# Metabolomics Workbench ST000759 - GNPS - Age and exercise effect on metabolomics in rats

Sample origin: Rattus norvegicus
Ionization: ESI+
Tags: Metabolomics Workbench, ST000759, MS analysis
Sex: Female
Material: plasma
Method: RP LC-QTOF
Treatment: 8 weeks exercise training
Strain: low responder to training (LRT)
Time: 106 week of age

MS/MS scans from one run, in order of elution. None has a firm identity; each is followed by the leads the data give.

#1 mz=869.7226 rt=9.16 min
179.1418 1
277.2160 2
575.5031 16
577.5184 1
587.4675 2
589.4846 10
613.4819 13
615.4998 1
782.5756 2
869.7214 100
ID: Ion formula probably C55H97O7+.

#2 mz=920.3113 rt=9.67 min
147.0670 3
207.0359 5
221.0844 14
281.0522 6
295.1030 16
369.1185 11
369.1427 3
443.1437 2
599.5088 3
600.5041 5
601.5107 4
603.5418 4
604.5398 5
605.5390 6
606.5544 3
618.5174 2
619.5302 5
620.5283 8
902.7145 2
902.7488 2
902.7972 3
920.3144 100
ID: Likely siloxane background ion. A better scan would help confirm this.

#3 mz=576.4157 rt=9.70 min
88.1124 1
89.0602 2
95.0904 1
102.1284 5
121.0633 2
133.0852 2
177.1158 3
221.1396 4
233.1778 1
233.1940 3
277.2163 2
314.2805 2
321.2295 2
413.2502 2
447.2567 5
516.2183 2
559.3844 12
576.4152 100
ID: Fragments with one fitting formula: 102.1284 C6H16N+, 89.0602 C4H9O2+, 88.1124 C5H14N+. No formula scored well. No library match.

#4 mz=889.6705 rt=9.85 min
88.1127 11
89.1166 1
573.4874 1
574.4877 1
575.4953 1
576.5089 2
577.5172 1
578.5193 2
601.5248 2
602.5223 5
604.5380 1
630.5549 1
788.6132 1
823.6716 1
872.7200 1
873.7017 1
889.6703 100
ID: Ion formula probably C55H94KO6+. Another ion of the same compound would help confirm this.

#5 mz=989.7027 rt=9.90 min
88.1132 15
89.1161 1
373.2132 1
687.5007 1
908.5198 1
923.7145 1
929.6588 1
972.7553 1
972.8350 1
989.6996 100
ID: Ion formula probably C63H98KO6+. Another ion of the same compound would help confirm this.

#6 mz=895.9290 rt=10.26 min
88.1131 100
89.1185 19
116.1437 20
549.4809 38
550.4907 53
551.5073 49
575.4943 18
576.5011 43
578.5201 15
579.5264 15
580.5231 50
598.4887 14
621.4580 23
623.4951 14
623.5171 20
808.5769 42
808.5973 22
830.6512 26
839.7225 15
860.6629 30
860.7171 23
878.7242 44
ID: Fragments with one fitting formula: 116.1437 C7H18N+, 88.1131 C5H14N+. No formula scored well. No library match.

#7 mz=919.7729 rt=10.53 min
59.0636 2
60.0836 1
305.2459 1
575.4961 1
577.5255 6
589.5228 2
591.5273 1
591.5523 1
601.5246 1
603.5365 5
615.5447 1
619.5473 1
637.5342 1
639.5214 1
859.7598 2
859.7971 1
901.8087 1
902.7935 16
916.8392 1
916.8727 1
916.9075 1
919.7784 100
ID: Composition C58H104NaO6+; not identified further. Another ion of the same compound would help confirm this.

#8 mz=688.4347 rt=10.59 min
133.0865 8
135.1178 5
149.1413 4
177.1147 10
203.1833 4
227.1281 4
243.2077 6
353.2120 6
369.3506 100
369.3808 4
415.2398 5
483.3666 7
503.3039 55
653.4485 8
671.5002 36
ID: Fragments with one fitting formula: 135.1178 C10H15+, 133.0865 C6H13O3+. No formula scored well. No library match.

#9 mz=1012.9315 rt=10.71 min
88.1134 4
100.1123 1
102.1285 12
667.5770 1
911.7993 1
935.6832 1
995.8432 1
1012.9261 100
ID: Fragments with one fitting formula: 102.1285 C6H16N+, 100.1123 C6H14N+. No formula scored well. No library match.

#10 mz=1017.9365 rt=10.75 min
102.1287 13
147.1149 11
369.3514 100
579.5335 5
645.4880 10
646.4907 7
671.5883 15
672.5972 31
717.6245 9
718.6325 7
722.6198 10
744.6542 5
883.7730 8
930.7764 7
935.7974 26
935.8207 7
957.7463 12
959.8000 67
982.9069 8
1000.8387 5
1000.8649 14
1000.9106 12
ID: Losses from the precursor: NH3 to 1000.9106. Fragments with one fitting formula: 102.1287 C6H16N+. No formula scored well. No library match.

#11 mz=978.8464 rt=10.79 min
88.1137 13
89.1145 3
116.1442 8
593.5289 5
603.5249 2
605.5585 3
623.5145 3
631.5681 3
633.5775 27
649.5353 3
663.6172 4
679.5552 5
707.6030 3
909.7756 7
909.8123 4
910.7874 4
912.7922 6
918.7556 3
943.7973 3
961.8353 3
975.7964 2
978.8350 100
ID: Losses from the precursor: C5H8 to 910.7874. Ion formula probably C63H112NO6+.

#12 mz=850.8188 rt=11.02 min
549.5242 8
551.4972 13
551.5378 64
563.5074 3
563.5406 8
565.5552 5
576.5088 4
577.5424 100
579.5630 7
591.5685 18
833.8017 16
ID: Composition C54H108NO5+; not identified further. Likely class: Glycerolipids. A better scan would help confirm this.

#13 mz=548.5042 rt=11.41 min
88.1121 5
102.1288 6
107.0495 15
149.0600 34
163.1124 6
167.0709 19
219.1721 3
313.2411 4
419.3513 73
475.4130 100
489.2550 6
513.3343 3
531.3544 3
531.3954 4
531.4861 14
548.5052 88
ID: Fragments with one fitting formula: 163.1124 C11H15O+, 107.0495 C7H7O+, 102.1288 C6H16N+. No formula scored well. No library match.

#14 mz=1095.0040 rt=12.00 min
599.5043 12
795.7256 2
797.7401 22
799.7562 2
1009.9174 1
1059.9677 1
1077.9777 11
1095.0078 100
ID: Losses from the precursor: NH3 to 1077.9777. Ion formula probably C71H132NO6+.

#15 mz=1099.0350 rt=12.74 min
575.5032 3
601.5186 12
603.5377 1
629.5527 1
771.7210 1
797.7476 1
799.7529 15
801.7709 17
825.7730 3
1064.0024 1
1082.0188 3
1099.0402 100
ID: Ion formula probably C71H136NO6+.

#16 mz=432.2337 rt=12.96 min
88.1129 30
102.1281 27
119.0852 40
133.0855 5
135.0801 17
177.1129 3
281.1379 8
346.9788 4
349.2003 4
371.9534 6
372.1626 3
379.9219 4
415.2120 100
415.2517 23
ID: Fragments with one fitting formula: 119.0852 C9H11+, 102.1281 C6H16N+, 88.1129 C5H14N+. No formula scored well. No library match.

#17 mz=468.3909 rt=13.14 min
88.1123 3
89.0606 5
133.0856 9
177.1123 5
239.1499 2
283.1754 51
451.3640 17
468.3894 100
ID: Losses from the precursor: NH3 to 451.3640. [M+NH4]+ of C24H50O7; a weak lead is Hexaethylene glycol monododecyl ether, CCCCCCCCCCCCOCCOCCOCCOCCOCCOCCO or something close to it. Likely class: Organooxygen compounds.
Candidates for C24H50O7 [M+NH4]+, with the chance of each: 0.27 Hexaethylene glycol monododecyl ether, CCCCCCCCCCCCOCCOCCOCCOCCOCCOCCO; 0.04 CCCCCCCCCCC(C)OCCOCCOCCOCCOCCOCCO (in silico); 0.03 CCCCCCCC(CCCC)OCCOCCOCCOCCOCCOCCO; 0.66 not listed

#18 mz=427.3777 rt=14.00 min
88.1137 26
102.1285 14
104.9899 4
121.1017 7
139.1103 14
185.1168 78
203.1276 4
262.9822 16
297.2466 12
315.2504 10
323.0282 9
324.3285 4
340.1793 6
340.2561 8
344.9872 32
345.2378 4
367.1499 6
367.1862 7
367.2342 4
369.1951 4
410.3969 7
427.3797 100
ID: Fragments with one fitting formula: 121.1017 C9H13+, 102.1285 C6H16N+. No formula scored well. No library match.

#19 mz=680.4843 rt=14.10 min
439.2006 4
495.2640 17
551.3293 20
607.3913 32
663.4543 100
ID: [M+NH4]+ of C42H63O4P; probably Tris(2,4-di-tert-butylphenyl)phosphate, CC(C)(C)c1ccc(OP(=O)(Oc2ccc(C(C)(C)C)cc2C(C)(C)C)Oc2ccc(C(C)(C)C)cc2C(C)(C)C)c(C(C)(C)C)c1 or a near isomer. Likely class: Organic phosphoric acids and derivatives.
Candidates for C42H63O4P [M+NH4]+, with the chance of each: 0.36 Tris(2,4-di-tert-butylphenyl)phosphate, CC(C)(C)c1ccc(OP(=O)(Oc2ccc(C(C)(C)C)cc2C(C)(C)C)Oc2ccc(C(C)(C)C)cc2C(C)(C)C)c(C(C)(C)C)c1; 0.64 not listed

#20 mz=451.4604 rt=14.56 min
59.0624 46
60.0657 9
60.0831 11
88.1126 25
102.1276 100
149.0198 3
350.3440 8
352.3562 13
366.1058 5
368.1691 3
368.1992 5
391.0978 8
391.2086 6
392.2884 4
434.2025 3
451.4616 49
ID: Fragments with one fitting formula: 102.1276 C6H16N+, 88.1126 C5H14N+. No formula scored well. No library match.

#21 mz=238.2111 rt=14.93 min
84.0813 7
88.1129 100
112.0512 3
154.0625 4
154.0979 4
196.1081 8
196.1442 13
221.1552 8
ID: No formula scored well. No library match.

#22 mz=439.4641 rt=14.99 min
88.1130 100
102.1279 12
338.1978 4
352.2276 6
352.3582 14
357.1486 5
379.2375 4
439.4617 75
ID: Fragments with one fitting formula: 102.1279 C6H16N+, 88.1130 C5H14N+. Ranked ion formulas (unconfirmed): C28H59N2O+, score 0.25. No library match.
